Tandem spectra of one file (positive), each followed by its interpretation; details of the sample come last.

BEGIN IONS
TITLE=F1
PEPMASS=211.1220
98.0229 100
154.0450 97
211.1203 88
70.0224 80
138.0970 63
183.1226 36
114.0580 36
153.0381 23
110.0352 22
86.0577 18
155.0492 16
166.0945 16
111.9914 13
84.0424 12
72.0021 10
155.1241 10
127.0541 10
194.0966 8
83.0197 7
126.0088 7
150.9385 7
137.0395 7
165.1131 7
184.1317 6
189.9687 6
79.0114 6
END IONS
Low-mass fragments fit 127.0541 C10H7+. Formula: undetermined. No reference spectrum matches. RT 3.2 min.

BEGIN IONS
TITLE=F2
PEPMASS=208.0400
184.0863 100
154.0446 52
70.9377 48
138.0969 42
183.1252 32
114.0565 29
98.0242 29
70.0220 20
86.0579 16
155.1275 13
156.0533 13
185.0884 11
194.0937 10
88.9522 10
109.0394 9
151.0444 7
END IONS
Low-mass fragments fit 98.0242 C4H4NO2+. Formula: undetermined. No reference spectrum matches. RT 4.2 min.

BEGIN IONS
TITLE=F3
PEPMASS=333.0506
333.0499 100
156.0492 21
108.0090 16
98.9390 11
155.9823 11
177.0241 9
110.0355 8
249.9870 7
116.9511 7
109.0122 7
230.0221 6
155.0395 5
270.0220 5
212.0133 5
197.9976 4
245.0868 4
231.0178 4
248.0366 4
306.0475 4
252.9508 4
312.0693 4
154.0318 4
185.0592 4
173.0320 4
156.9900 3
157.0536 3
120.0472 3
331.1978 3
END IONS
Likely inorganic or metal-containing ion. A better scan would help confirm this. (p = 0.77). RT 3.3 min.

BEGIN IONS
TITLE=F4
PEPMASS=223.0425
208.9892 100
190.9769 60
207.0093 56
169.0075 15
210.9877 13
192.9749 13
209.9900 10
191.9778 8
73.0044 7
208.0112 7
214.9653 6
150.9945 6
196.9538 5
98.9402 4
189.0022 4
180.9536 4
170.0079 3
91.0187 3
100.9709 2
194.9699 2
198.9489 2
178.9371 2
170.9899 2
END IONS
Likely inorganic or metal-containing ion. A better scan would help confirm this. (p = 0.72). RT 4.0 min.

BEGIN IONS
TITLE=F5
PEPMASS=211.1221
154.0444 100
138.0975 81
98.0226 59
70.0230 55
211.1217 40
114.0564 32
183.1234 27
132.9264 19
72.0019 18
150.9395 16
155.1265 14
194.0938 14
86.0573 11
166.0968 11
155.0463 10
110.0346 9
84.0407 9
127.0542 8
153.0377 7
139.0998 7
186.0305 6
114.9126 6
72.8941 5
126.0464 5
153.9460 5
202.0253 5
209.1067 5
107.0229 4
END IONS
Precursor loses NH3 to 194.0938. Low-mass fragments fit 127.0542 C10H7+. Formula: undetermined. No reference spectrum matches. RT 2.6 min.

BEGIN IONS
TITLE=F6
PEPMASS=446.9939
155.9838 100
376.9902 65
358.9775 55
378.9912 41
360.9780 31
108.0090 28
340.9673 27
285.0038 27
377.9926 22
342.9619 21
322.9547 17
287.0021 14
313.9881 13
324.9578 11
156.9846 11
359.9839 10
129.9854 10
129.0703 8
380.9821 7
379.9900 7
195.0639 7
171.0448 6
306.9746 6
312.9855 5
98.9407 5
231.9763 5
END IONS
Low-mass fragments fit 129.0703 C10H9+. Tentative formulas, best first: C16H12N2NaO8S2+ 0.14. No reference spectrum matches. RT 2.8 min.

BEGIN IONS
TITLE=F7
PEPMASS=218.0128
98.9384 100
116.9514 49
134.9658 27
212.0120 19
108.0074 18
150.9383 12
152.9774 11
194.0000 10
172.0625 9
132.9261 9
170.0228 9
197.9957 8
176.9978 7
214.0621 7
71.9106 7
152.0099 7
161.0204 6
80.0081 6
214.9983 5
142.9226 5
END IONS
Likely inorganic or metal-containing ion. (p = 0.80). RT 3.3 min.

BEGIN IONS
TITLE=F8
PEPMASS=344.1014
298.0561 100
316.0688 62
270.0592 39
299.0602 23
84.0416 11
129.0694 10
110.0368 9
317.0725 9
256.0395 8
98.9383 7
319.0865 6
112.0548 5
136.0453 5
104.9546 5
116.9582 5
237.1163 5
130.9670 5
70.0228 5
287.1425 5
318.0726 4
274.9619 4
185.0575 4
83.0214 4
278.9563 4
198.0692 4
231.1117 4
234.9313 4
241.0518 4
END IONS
Precursor loses C2H4 to 316.0688. Low-mass fragments fit 129.0694 C10H9+. Formula: undetermined. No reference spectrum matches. RT 3.4 min.

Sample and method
Mass spectrometer: impact HD
Study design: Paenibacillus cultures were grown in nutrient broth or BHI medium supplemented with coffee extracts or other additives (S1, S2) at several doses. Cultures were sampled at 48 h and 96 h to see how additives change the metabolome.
Sample: run type: pooled QC
Study: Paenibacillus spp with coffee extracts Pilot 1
Tags: Paenibacillus, Coffee
